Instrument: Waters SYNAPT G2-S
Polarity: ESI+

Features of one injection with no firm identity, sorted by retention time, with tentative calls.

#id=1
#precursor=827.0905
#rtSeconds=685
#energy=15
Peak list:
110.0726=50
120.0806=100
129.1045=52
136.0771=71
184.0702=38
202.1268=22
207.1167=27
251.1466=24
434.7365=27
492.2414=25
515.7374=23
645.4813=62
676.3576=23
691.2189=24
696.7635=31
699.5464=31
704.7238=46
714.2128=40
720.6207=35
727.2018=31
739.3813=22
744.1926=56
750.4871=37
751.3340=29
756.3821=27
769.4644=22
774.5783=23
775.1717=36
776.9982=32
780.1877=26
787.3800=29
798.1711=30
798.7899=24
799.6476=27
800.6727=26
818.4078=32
No formula scored well. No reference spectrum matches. The spectrum may be mixed.

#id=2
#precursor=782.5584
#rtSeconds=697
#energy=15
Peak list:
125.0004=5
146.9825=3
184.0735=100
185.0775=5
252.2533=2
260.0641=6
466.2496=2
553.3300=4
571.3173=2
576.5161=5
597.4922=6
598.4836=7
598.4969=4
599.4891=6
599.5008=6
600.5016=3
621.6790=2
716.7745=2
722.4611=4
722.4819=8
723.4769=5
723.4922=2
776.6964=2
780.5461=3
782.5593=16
Best ion formula, uncertain: C42H80NNaO8P+. The selected precursor is its M+2 isotope peak. Estimated probability 0.66. The spectrum may be mixed.

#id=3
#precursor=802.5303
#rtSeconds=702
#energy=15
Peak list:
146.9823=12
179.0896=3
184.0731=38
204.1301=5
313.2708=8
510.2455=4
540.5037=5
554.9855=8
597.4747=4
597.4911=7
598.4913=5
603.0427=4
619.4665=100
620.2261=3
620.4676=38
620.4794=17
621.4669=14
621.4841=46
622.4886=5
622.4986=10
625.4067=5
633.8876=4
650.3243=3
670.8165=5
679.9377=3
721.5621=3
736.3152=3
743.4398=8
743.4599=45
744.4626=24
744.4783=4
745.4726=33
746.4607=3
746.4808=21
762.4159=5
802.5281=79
Losses from the precursor: C3H9N to 743.4599. No formula scored well. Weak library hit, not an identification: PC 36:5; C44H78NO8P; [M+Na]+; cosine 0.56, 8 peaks. The spectrum may be mixed.

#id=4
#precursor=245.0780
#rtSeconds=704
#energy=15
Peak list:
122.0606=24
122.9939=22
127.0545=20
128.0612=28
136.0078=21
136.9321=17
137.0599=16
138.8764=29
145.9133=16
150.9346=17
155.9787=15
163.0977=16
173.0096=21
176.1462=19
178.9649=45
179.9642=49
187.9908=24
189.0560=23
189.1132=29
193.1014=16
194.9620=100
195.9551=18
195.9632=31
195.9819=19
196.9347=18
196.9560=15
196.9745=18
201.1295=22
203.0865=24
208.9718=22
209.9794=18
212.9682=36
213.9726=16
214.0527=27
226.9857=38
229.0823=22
No formula scored well. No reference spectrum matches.

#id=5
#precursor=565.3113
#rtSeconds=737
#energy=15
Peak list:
106.9645=3
108.0652=4
109.0298=3
109.1045=3
110.0213=3
115.0789=3
116.0726=5
119.8495=4
125.0965=5 = C8H13O+
126.8341=7
134.8606=3
141.0087=5
147.1038=4
155.0111=36 = C3H8O5P+
159.0274=3
174.1820=5
179.8347=3
184.0737=9
221.9864=5
243.0262=6 = C6H12O8P+
267.2668=3
281.0352=5
308.8820=4
310.2992=3
327.2850=7
341.3058=100 = C21H41O3+
342.3055=30
342.3160=6
343.3111=3
376.6502=4
411.3040=3
470.0990=3
517.6519=4
531.4195=3
548.1699=4
552.5858=3
Tentatively the lipid LPI 18:0 (C27H53O12P, [M+H-2H2O]+). Estimated probability 0.53.

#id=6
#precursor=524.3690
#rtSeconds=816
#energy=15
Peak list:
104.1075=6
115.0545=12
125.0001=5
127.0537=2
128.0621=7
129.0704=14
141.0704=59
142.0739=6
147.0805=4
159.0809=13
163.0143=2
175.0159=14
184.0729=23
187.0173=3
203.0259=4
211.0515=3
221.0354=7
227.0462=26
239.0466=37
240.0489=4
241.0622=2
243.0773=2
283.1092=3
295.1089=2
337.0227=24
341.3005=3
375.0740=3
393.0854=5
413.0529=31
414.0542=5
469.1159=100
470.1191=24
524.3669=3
Composition C26H55NO7P+; not identified further.

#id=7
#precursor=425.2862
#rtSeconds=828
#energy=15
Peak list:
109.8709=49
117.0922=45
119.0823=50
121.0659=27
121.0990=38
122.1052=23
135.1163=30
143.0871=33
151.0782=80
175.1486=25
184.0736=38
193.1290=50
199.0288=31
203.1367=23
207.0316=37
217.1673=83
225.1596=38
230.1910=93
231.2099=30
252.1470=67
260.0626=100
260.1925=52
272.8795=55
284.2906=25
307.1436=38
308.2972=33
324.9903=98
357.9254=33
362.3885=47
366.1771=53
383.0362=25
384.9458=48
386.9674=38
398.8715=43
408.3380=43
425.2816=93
No formula scored well. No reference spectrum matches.

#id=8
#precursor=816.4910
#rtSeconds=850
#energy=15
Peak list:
125.0014=8
184.0727=100
185.0776=6
198.0867=4
633.4241=8
633.4731=8
633.4855=7
633.5035=4
634.4804=5
635.4905=4
635.5007=6
637.4894=4
649.5045=4
649.5191=13
650.5286=5
652.5301=4
672.5012=4
674.5168=15
675.5223=7
677.5458=4
678.5447=7
693.4792=42 = C42H71KO3P+
693.4941=12
694.4839=16
757.4157=59 = C41H67KO8P+ (loss of C3H9N)
757.4641=11
757.5028=5
758.4125=15 = C40H66KNO8P+ (loss of C4H10)
758.4296=14 = C41H68KO8P+•
759.4294=19
759.4493=8
760.4306=7
760.4515=5
760.5017=4 = C42H76KNO6P+ (loss of C2O2)
772.4957=4
816.4896=85 = C44H76KNO8P+ precursor
Probably PC 36:6, C44H76NO8P, as [M+K]+. Another ion of the same compound would help confirm this. Estimated probability 0.87. The spectrum may be mixed.
